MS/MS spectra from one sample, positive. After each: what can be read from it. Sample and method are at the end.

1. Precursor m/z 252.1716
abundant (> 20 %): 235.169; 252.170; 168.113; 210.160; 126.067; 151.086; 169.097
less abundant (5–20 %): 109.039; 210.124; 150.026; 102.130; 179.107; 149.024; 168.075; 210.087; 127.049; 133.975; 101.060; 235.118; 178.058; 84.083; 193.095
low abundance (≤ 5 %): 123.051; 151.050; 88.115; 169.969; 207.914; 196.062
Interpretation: Mass differences fit C2H2O to 210.160, C3H6 to 210.124. Fragments with one fitting formula: 101.060 C5H9O2+. Retention 847 s.

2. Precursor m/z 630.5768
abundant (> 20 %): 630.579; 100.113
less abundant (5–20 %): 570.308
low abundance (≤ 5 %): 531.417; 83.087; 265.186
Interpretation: Fragments with one fitting formula: 100.113 C6H14N+, 83.087 C6H11+. Retention 614 s.

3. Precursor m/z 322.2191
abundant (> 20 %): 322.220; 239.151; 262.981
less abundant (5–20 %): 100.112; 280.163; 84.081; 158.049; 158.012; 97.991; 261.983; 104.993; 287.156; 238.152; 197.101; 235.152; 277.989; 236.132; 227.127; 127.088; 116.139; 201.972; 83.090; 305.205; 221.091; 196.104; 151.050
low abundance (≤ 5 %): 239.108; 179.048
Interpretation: Fragments with one fitting formula: 100.112 C6H14N+, 84.081 C5H10N+. Often a marker: 84.081 (lysine or pipecolate immonium); isomers are possible. Retention 590 s.

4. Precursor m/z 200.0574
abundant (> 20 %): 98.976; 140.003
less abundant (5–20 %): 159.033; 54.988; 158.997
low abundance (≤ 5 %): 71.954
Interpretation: Reads as calcium adduct ion (CaC7H14NO3+). (p = 0.58). Retention 714 s.

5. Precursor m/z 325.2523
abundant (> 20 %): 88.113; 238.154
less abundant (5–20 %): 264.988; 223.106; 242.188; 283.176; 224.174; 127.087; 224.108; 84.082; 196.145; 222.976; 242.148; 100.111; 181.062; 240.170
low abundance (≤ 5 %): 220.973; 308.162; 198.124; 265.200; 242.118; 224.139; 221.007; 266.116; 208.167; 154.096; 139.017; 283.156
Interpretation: Fragments with one fitting formula: 100.111 C6H14N+, 88.113 C5H14N+, 84.082 C5H10N+. Retention 896 s.

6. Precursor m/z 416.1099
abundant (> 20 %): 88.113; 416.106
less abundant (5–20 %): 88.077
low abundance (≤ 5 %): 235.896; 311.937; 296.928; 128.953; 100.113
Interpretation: Fragments with one fitting formula: 88.113 C5H14N+, 88.077 C4H10NO+. Tentative formulas, best first: C17H23NO9P+, score 0.44. Retention 631 s.

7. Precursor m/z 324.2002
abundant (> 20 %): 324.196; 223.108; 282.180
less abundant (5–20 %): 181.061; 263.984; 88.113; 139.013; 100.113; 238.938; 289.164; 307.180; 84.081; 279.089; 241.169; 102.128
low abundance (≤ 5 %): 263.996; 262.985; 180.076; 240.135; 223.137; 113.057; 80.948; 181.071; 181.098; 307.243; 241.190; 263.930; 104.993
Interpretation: Mass differences fit H2O + NH3 to 289.164. Fragments with one fitting formula: 139.013 C5H3N2O3+, 102.128 C6H16N+, 100.113 C6H14N+, 88.113 C5H14N+, 84.081 C5H10N+. Often a marker: 84.081 (lysine or pipecolate immonium); isomers are possible. Retention 763 s.

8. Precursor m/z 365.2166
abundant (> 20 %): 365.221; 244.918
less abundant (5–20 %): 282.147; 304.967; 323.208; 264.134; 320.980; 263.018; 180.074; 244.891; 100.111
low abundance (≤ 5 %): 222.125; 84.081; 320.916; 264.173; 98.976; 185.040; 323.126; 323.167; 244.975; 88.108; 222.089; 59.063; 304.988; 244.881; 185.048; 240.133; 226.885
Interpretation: Mass differences fit C2H2O to 323.208. Fragments with one fitting formula: 84.081 C5H10N+. Often a marker: 84.081 (lysine or pipecolate immonium); isomers are possible. Retention 519 s.

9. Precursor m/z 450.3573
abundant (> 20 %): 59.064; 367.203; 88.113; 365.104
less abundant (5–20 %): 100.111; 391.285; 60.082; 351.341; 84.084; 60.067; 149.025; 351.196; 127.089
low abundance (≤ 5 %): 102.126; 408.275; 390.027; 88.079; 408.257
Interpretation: Mass differences fit C3H9N to 391.285. Fragments with one fitting formula: 100.111 C6H14N+, 88.113 C5H14N+. Retention 733 s.

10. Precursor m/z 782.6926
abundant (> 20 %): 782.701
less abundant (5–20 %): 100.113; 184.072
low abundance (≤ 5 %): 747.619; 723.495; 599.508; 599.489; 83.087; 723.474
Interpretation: Fragments with one fitting formula: 100.113 C6H14N+, 83.087 C6H11+. Retention 596 s.

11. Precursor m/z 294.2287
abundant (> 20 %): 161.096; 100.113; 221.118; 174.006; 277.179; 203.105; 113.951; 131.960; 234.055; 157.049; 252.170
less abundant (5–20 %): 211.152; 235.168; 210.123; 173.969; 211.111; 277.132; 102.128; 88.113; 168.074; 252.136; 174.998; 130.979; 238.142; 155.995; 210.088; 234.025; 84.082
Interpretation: Fragments with one fitting formula: 102.128 C6H16N+, 100.113 C6H14N+, 88.113 C5H14N+. Retention 875 s.

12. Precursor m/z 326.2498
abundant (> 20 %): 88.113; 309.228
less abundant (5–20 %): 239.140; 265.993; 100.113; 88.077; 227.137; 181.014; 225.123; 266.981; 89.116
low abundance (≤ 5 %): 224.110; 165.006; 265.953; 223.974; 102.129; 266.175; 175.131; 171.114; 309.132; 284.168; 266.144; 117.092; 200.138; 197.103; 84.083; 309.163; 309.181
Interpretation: Fragments with one fitting formula: 100.113 C6H14N+, 88.113 C5H14N+. Tentative formulas, best first: C22H32NO+, score 0.12. Retention 649 s.

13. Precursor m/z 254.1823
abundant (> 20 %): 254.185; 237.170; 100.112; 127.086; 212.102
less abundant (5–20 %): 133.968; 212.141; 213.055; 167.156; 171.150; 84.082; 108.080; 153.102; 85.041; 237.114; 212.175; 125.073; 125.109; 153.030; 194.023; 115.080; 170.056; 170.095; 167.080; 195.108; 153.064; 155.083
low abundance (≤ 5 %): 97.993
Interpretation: Fragments with one fitting formula: 100.112 C6H14N+. Retention 571 s.

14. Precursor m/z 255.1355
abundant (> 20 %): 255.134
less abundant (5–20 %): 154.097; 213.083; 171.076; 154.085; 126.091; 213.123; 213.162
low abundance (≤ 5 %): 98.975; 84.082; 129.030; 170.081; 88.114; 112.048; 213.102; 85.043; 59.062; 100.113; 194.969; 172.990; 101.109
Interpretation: Fragments with one fitting formula: 100.113 C6H14N+, 84.082 C5H10N+. Often a marker: 84.082 (lysine or pipecolate immonium); isomers are possible. Retention 260 s.

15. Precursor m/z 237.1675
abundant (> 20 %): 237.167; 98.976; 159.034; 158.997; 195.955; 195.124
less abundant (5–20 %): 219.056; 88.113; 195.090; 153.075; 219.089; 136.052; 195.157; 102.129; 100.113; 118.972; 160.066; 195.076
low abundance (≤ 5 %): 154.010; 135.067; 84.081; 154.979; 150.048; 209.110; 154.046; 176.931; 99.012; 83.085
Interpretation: Fragments with one fitting formula: 84.081 C5H10N+. Retention 842 s.

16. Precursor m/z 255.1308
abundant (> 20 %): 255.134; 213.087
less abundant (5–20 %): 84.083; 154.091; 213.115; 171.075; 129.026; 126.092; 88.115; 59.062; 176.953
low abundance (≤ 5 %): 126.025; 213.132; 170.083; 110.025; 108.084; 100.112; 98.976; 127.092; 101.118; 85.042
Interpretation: Fragments with one fitting formula: 126.092 C7H12NO+, 100.112 C6H14N+. Retention 274 s.

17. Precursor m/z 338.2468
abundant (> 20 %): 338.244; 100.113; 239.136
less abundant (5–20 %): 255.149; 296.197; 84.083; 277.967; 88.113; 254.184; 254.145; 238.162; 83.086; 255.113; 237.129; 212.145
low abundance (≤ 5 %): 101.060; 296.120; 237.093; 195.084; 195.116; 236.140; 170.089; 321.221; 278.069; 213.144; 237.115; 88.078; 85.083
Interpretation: Fragments with one fitting formula: 100.113 C6H14N+, 88.113 C5H14N+, 83.086 C6H11+. Retention 591 s.

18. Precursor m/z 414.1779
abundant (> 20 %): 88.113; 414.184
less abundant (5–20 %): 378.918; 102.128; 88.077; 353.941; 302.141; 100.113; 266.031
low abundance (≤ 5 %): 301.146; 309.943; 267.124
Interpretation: Fragments with one fitting formula: 102.128 C6H16N+, 100.113 C6H14N+, 88.113 C5H14N+. Retention 900 s.

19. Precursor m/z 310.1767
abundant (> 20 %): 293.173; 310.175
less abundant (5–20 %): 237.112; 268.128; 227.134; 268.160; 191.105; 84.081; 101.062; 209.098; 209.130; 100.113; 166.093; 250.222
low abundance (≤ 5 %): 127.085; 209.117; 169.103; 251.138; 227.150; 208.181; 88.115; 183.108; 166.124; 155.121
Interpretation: Fragments with one fitting formula: 100.113 C6H14N+, 84.081 C5H10N+. Tentative formulas, best first: C15H24N3O4+, score 0.20. Retention 56 s.

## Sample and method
Species: Homo sapiens
Study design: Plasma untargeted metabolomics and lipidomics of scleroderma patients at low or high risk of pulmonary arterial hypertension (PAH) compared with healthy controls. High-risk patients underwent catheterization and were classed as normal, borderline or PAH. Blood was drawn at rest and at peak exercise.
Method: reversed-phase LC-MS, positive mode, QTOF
Material: plasma
Treatment: rest
Clinical group: healthy control
Study: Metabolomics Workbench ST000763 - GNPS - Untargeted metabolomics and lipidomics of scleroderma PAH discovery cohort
